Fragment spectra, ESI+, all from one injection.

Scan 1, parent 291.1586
strong (>30%): 291.1589 [C17H23O4+ (precursor)]
medium (5-30%): 57.0703 [C4H9+] 81.0700 [C6H9+] 91.8675 95.0855 [C7H11+] 109.1012 [C8H13+] 235.0944 275.1274 [C16H19O4+ (CH4 lost)]
weak (<5%): 55.0278 67.0547 [C5H7+] 69.0704 [C5H9+] 114.0755 121.1025 123.1171 [C9H15+] 207.1380 [C13H19O2+ (C4H4O2 lost)] 271.8863
Interpretation: Best ion formula, uncertain: C17H23O4+. Estimated probability 0.68. RT = 358 s

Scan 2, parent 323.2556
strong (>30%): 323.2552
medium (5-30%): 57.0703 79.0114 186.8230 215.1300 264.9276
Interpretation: Best ion formula, uncertain: C18H36NaO3+. This ion alone may not settle the call. RT = 359 s

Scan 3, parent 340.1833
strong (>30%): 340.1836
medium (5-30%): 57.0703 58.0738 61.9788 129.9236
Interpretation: Best ion formula, uncertain: C18H27O6+. What was isolated is the M+1 isotope of that ion. Estimated probability 0.88. RT = 361 s

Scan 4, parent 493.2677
strong (>30%): 396.2143 [C22H31NNaO4+ (C5H7NO lost)] 493.2672 [C27H38N2NaO5+ (precursor)]
medium (5-30%): 89.9362 138.0525 [C5H9NNaO2+] 249.1458 [C13H22NaO3+] 296.7066 311.1004 [C15H16N2NaO4+] 346.1994 [C18H29NNaO4+] 350.2115 [C23H28NO2+] 395.1833 [C22H28NaO5+ (C5H10N2 lost)]
Interpretation: Likely formula C27H38N2O5 ([M+Na]+, ion C27H38N2NaO5+). This ion alone may not settle the call. Estimated probability 0.89. RT = 363 s

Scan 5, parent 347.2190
strong (>30%): 347.2190 [C19H32NaO4+ (precursor)]
medium (5-30%): 85.0260 [C2H6NaO2+] 291.1566 [C15H24NaO4+ (C4H8 lost)] 301.1777 [C17H26NaO3+ (C2H6O lost)]
weak (<5%): 57.0703 [C4H9+] 168.1955 173.0571 [C9H10NaO2+] 195.0986 [C9H16NaO3+] 203.1910 229.1201 [C13H18NaO2+] 235.0939 [C11H16NaO4+] 287.1621 [C16H24NaO3+ (C3H8O lost)]
Interpretation: Best ion formula, uncertain: C19H32NaO4+. This ion alone may not settle the call. Estimated probability 0.55. RT = 365 s

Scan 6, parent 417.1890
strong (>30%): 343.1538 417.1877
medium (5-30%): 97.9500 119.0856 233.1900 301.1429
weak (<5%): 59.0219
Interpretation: Low-mass fragments fit 119.0856 C9H11+. Ranked ion formulas (unconfirmed): C21H30NaO7+ (score 0.15, explains 81%). RT = 365 s

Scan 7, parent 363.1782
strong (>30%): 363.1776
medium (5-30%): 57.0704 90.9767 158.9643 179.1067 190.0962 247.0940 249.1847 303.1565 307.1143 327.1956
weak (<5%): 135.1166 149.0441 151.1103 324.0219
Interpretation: Mass differences fit C2H4O2 to 303.1565. Low-mass fragments fit 135.1166 C10H15+, 57.0704 C4H9+. RT = 369 s

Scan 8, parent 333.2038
strong (>30%): 333.2040 [C18H30NaO4+ (precursor)]
medium (5-30%): 57.0704 [C4H9+] 203.1073 221.1161 259.1700 [C17H23O2+ (CH7NaO2 lost)] 277.1776 [C15H26NaO3+ (C3H4O lost)] 287.0809
weak (<5%): 87.9074 118.9619 142.8251 255.8349
Interpretation: The ion is C18H30NaO4+. This ion alone may not settle the call. Estimated probability 0.94. RT = 372 s

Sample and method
Source given for the study: environmental samples
Mass spectrometer: Q Exactive
Method: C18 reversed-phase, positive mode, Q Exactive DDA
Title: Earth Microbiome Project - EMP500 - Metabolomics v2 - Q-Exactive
